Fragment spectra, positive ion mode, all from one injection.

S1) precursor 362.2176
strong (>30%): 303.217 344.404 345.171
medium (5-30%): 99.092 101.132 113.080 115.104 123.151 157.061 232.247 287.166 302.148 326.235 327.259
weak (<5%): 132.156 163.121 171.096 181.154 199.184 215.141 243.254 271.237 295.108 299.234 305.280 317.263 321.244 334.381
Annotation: Ion formula probably C17H32NO7+. This scan alone may not settle the call. Elutes at 504 s.

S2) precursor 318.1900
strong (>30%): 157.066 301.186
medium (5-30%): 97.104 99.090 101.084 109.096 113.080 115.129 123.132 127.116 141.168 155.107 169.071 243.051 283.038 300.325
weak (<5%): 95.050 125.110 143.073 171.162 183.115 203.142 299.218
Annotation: Ion formula probably C15H28NO6+. This scan alone may not settle the call. Elutes at 505 s.

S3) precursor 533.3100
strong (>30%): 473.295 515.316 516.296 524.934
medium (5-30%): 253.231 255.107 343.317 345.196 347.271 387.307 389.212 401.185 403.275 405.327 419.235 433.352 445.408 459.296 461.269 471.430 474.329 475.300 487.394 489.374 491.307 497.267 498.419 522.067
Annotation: Ion formula probably C28H46NaO8+. This scan alone may not settle the call. Elutes at 508 s.

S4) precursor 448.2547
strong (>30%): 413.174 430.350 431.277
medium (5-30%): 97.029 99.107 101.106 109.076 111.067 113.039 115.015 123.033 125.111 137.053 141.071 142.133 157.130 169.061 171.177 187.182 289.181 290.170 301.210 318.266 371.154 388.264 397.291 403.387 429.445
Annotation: By mass alone: 169.061 C7H9N2O3+, 142.133 C7H16N3+, 141.071 C11H9+, 113.039 C9H5+, 109.076 C6H9N2+, 97.029 C5H5O2+. Elutes at 521 s.

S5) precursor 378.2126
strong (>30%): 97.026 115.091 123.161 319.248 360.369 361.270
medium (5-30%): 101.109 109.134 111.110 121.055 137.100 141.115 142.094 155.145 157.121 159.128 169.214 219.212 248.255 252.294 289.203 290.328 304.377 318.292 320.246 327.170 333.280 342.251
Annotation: Ion formula probably C17H32NO8+. This scan alone may not settle the call. Elutes at 523 s.

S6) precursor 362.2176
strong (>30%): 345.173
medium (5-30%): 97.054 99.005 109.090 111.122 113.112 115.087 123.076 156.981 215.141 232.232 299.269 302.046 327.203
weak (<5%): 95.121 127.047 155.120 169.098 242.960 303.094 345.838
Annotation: Ion formula probably C17H32NO7+. This scan alone may not settle the call. Elutes at 524 s.

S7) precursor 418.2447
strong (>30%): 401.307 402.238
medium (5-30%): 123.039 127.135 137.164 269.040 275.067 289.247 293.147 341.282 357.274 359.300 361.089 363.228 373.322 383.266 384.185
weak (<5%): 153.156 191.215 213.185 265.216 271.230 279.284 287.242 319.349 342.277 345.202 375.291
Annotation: Ion formula probably C20H36NO8+. This scan alone may not settle the call. Much of the strong signal is not assigned to this ion. Elutes at 529 s.

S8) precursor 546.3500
strong (>30%): 146.982 [C2H5NaO4P+] 487.280 [C23H45NaO7P+] 546.354 [precursor]
medium (5-30%): 341.306 [C21H41O3+]
Annotation: A weak lead: LPC 18:0, C26H54NO7P, [M+Na]+. Estimated probability 0.57. Elutes at 529 s.

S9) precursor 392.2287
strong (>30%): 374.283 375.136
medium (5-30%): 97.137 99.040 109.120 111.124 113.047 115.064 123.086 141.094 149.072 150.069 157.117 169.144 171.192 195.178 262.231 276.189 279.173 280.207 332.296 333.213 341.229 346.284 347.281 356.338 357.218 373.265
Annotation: Ion formula probably C18H34NO8+. This scan alone may not settle the call. Elutes at 531 s.

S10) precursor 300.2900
strong (>30%): 283.264 [C18H35O2+] 300.290 [precursor]
medium (5-30%): 95.085 [C7H11+] 109.101 [C8H13+] 123.117 [C9H15+] 239.238 [C16H31O+] 282.280 [C18H36NO+]
weak (<5%): 97.101
Annotation: [M+H]+ of C18H37NO2; probably Palmitoylethanolamide, CCCCCCCCCCCCCCCC(=O)NCCO or a near isomer. Likely class: Organonitrogen compounds. Estimated probability 0.74. Elutes at 536 s.
Chance of each structure for C18H37NO2 [M+H]+: 0.74 Palmitoylethanolamide, CCCCCCCCCCCCCCCC(=O)NCCO; 0.04 2-aminoethyl hexadecanoate, CCCCCCCCCCCCCCCC(=O)OCCN; 0.22 something else

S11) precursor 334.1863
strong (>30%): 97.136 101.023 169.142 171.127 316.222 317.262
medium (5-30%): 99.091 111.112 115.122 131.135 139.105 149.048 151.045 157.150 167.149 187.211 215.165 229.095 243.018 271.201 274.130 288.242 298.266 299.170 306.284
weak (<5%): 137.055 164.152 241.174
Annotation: By mass alone: 101.023 C4H5O3+, 99.091 C5H11N2+. Elutes at 538 s.

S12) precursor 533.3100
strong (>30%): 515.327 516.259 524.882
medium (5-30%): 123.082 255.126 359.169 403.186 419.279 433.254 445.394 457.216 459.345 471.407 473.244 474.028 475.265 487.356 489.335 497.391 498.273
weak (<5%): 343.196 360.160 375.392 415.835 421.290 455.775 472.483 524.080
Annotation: Ion formula probably C30H45O8+. This scan alone may not settle the call. Elutes at 543 s.

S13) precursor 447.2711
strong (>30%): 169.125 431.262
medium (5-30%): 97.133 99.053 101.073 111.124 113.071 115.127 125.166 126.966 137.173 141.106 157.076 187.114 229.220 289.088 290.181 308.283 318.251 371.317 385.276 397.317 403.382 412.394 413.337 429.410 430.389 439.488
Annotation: By mass alone: 157.076 C10H9N2+, 113.071 C5H9N2O+. Elutes at 544 s.

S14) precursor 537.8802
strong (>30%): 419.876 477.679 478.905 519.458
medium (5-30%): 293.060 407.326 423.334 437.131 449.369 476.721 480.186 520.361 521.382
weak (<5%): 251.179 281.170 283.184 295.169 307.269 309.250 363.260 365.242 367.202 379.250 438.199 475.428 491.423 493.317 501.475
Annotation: Reads as inorganic or metal-containing ion. This scan alone may not settle the call. Estimated probability 0.78. Elutes at 557 s.

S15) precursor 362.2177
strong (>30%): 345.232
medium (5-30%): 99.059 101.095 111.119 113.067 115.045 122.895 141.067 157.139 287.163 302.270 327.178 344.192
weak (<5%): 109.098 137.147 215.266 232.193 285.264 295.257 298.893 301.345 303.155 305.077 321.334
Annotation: Ion formula C17H32NO7+; adduct and structure open. This scan alone may not settle the call. Elutes at 561 s.

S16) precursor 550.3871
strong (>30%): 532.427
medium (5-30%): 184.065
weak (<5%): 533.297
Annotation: Ion formula probably C28H57NO7P+. Much of the strong signal is not assigned to this ion. Elutes at 563 s.

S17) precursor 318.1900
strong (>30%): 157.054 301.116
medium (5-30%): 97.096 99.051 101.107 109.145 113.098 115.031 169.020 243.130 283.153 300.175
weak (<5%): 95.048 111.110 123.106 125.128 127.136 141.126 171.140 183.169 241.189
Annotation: Ion formula probably C15H28NO6+. This scan alone may not settle the call. Much of the strong signal is not assigned to this ion. Elutes at 564 s.

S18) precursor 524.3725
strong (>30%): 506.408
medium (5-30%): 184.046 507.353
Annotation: Ion formula probably C26H55NO7P+. This scan alone may not settle the call. Much of the strong signal is not assigned to this ion. Elutes at 568 s.

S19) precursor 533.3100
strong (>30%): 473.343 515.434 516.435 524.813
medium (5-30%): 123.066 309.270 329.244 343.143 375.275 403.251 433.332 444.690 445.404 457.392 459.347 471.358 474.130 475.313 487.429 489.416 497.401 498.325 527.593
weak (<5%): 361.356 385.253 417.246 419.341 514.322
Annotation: Ion formula probably C30H45O8+. This scan alone may not settle the call. Elutes at 571 s.

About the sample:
Organism: Homo sapiens
Instrument: LTQ Velos ETD
Sample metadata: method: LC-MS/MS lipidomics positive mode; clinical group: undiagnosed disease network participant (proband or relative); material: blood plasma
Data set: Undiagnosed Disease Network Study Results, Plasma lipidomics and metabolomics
